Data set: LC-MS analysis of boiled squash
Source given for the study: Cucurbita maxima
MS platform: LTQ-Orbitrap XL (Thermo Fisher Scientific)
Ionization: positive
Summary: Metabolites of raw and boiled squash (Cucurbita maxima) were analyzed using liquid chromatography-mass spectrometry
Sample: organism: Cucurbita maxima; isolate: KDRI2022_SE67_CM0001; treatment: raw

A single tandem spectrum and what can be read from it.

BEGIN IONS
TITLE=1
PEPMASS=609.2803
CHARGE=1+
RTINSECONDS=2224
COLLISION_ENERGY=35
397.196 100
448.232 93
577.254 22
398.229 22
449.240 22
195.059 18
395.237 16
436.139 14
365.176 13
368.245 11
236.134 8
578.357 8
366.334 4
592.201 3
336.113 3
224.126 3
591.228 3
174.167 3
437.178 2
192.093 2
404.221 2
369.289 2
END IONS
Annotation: Tentatively Reserpine, COC(=O)C1C2CC3c4[nH]c5cc(OC)ccc5c4CCN3CC2CC(OC(=O)c2cc(OC)c(OC)c(OC)c2)C1OC (C33H40N2O9, [M+H]+). This scan alone may not settle the call. Confidence 0.68.
Assigned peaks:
365.176 C23H25O4+
368.245 C20H34NO5+
436.139 C24H22NO7+ (loss of C9H19NO2)
448.232 C24H34NO7+ (loss of C9H7NO2)
577.254 C32H37N2O8+ (loss of CH4O)
Ranked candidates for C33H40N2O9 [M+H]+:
Reserpine, COC(=O)C1C2CC3c4[nH]c5cc(OC)ccc5c4CCN3CC2CC(OC(=O)c2cc(OC)c(OC)c(OC)c2)C1OC: 0.68
Methoserpidine, COC(=O)C1C2CC3c4[nH]c5ccc(OC)cc5c4CCN3CC2CC(OC(=O)c2cc(OC)c(OC)c(OC)c2)C1OC: 0.14
something else: 0.18
